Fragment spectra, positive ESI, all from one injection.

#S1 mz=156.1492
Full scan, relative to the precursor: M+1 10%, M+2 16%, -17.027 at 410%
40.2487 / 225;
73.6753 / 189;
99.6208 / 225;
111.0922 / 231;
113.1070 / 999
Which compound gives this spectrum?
Composition C8H18N3+; not identified further. (p = 1.00). Retention time: 10.5 min. Collision energy 50.
Peaks:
- 113.1070 C6H13N2+ loss of C2H5N
- 111.0922 C6H11N2+ loss of C2H7N

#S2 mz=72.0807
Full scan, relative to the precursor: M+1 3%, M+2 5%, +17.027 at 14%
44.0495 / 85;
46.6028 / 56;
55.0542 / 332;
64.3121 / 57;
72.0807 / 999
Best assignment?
Ion C4H10N+, likely [M+H]+ of C4H9N; structure open. (p = 0.88). Retention time: 10.5 min. Collision energy 50.
Peaks:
- 72.0807 precursor
- 55.0542 C4H7+ loss of NH3
- 44.0495 C2H6N+ loss of C2H4
Structure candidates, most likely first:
- Pyrrolidine, C1CCNC1 as [M+H]+ 22%
- 1-aminobutan-2-ol, CCC(O)CN as [M+H-H2O]+ 3%
- something else 75%

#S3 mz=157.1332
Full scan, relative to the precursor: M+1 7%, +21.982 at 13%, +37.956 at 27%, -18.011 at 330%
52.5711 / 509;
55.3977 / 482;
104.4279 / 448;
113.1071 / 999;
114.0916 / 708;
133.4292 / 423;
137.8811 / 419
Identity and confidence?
Ion C8H17N2O+, likely [M+H]+ of C8H16N2O; structure open. Some main peaks are unassigned, so the spectrum may be mixed. Retention time: 10.5 min. Collision energy 50.

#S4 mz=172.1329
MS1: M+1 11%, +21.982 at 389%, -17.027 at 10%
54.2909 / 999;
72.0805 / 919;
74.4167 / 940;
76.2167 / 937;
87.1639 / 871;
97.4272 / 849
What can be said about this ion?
Composition C9H18NO2+; not identified further. This scan alone may not settle the call. Some main peaks are unassigned, so the spectrum may be mixed. Retention time: 10.5 min. Collision energy 50.

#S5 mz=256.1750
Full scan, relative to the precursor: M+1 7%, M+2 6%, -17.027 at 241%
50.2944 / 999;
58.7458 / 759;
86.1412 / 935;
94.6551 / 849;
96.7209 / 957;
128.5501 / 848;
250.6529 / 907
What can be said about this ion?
Ion formula probably C10H26NO6+. Another ion of the same compound would help confirm this. Some main peaks are unassigned, so the spectrum may be mixed. Retention time: 10.5 min. Collision energy 50.

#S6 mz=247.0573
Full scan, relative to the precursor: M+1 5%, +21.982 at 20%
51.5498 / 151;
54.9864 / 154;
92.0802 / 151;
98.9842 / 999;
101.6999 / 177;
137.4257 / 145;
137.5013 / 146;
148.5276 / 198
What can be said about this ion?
Ion C6H16O8P+, likely [M+H]+ of C6H15O8P; structure open. Some main peaks are unassigned, so the spectrum may be mixed. Retention time: 10.5 min. Collision energy 50.

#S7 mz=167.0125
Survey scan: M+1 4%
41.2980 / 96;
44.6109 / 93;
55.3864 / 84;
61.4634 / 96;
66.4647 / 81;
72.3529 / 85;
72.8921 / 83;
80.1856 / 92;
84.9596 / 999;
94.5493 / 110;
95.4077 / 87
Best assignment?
Likely calcium adduct ion: CaC5H7N2O2+. This scan alone may not settle the call. (p = 0.87). Retention time: 10.5 min. Collision energy 50.

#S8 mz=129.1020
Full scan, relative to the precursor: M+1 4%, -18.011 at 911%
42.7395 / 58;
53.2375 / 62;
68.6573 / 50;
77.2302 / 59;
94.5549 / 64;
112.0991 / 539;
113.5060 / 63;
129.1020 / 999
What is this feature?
Composition C6H13N2O+; not identified further. This scan alone may not settle the call. (p = 0.98). Retention time: 10.5 min. Collision energy 50.
Structure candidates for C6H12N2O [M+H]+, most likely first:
- CCC1=NCCCN1O 6%
- 1-ethyl-3-hydroxy-2-methyl-2H-imidazole, CCN1C=CN(O)C1C 5%
- 1-oxido-4-aza-1-azoniabicyclo[2.2.2]octane, [O-][N+]12CCN(CC1)CC2 5%
- CCN1CCCC1=NO (in silico) 4%
- something else 80%

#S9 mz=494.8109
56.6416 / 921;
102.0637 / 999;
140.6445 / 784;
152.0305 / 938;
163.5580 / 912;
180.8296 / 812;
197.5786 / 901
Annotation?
Likely inorganic or metal-containing ion. This scan alone may not settle the call. (p = 0.78). Retention time: 10.5 min. Collision energy 50.

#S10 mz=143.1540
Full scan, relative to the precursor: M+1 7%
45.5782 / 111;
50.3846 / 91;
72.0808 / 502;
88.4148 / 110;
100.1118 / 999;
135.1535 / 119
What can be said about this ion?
Composition C8H19N2+; not identified further. (p = 1.00). Retention time: 10.5 min. Collision energy 50.
Peaks:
- 100.1118 C6H14N+ loss of C2H5N
- 72.0808 C4H10N+ loss of C4H9N

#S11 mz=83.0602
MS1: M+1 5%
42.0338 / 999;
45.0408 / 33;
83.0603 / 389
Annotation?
Composition C4H7N2+; not identified further. This scan alone may not settle the call. (p = 0.97). Retention time: 10.5 min. Collision energy 50.
Peaks:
- 83.0603 precursor
- 42.0338 C2H4N+ loss of C2H3N

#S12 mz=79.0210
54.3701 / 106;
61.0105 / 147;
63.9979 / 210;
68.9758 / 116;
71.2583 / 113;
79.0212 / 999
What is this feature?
Ion C2H7OS+, likely [M+H]+ of C2H6OS; structure open. (p = 0.83). Retention time: 10.5 min. Collision energy 50.
Peaks:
- 79.0212 precursor
- 61.0105 C2H5S+ loss of H2O
Structure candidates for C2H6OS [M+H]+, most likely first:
- Dimethyl sulfoxide, C[S+](C)[O-] 42%
- 1-sulfanylethanol, CC(O)S 11%
- 2-Mercaptoethanol, OCCS 11%
- something else 36%

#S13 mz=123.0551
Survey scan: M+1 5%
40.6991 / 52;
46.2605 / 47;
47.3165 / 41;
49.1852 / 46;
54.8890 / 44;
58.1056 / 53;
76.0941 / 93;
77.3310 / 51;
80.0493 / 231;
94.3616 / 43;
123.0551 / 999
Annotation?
Composition C6H7N2O+; not identified further. This scan alone may not settle the call. Retention time: 10.5 min. Collision energy 50.

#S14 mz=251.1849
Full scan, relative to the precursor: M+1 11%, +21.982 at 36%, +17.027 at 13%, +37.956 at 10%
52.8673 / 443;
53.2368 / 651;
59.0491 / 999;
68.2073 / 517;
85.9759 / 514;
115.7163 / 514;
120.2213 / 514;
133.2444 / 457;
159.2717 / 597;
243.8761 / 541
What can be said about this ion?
Ion formula probably C12H27O5+. Some main peaks are unassigned, so the spectrum may be mixed. Retention time: 10.5 min. Collision energy 50.

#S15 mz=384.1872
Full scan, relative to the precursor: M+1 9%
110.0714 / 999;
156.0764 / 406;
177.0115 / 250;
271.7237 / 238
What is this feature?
Ion formula probably C16H26N5O6+. (p = 0.51). Retention time: 10.5 min. Collision energy 50.
Peaks:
- 156.0764 C6H10N3O2+
- 110.0714 C5H8N3+
Structure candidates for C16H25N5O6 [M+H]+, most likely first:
- CC(C)(C)OC(=O)NC(Cc1cnc[nH]1)C(=O)NC(CCC(N)=O)C(=O)O (in silico) 10%
- something else 90%

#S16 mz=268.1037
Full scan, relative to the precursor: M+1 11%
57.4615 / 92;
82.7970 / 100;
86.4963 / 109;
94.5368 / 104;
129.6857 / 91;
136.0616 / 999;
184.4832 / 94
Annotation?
Composition C10H14N5O4+; not identified further. This scan alone may not settle the call. (p = 0.96). Retention time: 10.5 min. Collision energy 50.
Peaks:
- 136.0616 C5H6N5+
Structure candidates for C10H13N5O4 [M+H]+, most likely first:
- 2-(hydroxymethyl)-5-(2-imino-1H-purin-9-yl)oxolane-3,4-diol, N=c1nc2c(c[nH]1)ncn2C1OC(CO)C(O)C1O 14%
- Adenosine, Nc1ncnc2c1ncn2C1OC(CO)C(O)C1O 5%
- 2-(6-aminopurin-9-yl)oxane-3,4,5-triol, Nc1ncnc2c1ncn2C1OCC(O)C(O)C1O 4%
- something else 77%

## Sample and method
MS platform: Thermo Orbitrap Exploris 240
Run type: pooled QC
Sample: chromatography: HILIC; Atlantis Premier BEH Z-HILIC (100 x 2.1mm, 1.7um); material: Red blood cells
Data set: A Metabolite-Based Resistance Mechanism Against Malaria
